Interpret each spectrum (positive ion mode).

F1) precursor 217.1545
strong (>30%): 84.0807 [C5H10N+ loss of C5H11NO3] 129.1022 [C6H13N2O+ loss of C4H8O2] 217.1545 [precursor]
medium (5-30%): 70.0651 [C4H8N+ loss of C6H13NO3] 71.0491 [C4H7O+ loss of C6H14N2O2] 112.0756 [C6H10NO+ loss of C4H11NO2] 130.0862 [C6H12NO2+ loss of C4H9NO] 147.1127 [C6H15N2O2+ loss of C4H6O] 154.1226 [C9H16NO+ loss of CH5NO2]
weak (<5%): 72.0807 [C4H10N+ loss of C6H11NO3] 98.0963 116.0704 [C5H10NO2+ loss of C5H11NO] 171.1488 199.1434
Interpretation: C10H21N2O3+; most likely C10H20N2O3 as [M+H]+. No structure assigned. Eluted at 1.1 min.
Chance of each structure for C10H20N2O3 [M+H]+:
  Lys-C4:0, CCCC(=O)NC(CCCCN)C(=O)O: 12%
  something else: 88%

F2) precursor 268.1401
strong (>30%): 136.0617 [C5H6N5+ loss of C6H12O3] 137.0457 [C5H5N4O+ loss of C6H13NO2]
medium (5-30%): 86.0962 [C5H12N+ loss of C6H6N4O3] 120.0444 [C7H6NO+ loss of C4H12N4O2] 121.0477 132.1022 [C6H14NO2+ loss of C5H4N4O] 152.0568 [C5H6N5O+ loss of C6H12O2]
weak (<5%): 70.0651 73.0281 84.0805 98.9842 119.0355 153.0407 197.0555
Interpretation: C11H18N5O3+; most likely C11H17N5O3 as [M+H]+. No structure assigned. Class: Carboxylic acids and derivatives. Eluted at 1.1 min.

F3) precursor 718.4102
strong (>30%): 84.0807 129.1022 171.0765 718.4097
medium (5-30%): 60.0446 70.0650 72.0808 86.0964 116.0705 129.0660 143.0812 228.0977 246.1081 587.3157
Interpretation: Small ions: 171.0765 C7H11N2O3+, 143.0812 C6H11N2O2+, 129.1022 C6H13N2O+, 129.0660 C5H9N2O2+, 116.0705 C5H10NO2+, 86.0964 C5H12N+, 84.0807 C5H10N+, 72.0808 C4H10N+, 70.0650 C4H8N+, 60.0446 C2H6NO+. Eluted at 3.1 min.

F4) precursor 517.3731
strong (>30%): 147.1167 [C11H15+] 229.1431 [C12H21O4+]
medium (5-30%): 67.0543 [C5H7+] 69.0699 [C5H9+] 81.0697 [C6H9+] 95.0853 [C7H11+] 105.0697 [C8H9+] 119.0855 [C9H11+] 157.1014 [C12H13+] 165.1279 [C11H17O+] 175.1118 [C12H15O+] 193.1226 [C12H17O2+] 253.2156 [C16H29O2+] 445.3316 [C28H45O4+ loss of H8O4]
Interpretation: C28H53O8+; most likely C28H52O8 as [M+H]+. No structure assigned. Eluted at 6.6 min.

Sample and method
Organism or sample type: Mus musculus
Acquired on: Q Exactive
Preparation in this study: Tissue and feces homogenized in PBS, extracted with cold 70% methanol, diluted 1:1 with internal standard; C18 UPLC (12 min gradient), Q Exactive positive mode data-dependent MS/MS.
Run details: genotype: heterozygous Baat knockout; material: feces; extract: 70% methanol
Project: BAAT knockout mouse metabolome
Tags: Mouse, bile acid, BAAT
Repository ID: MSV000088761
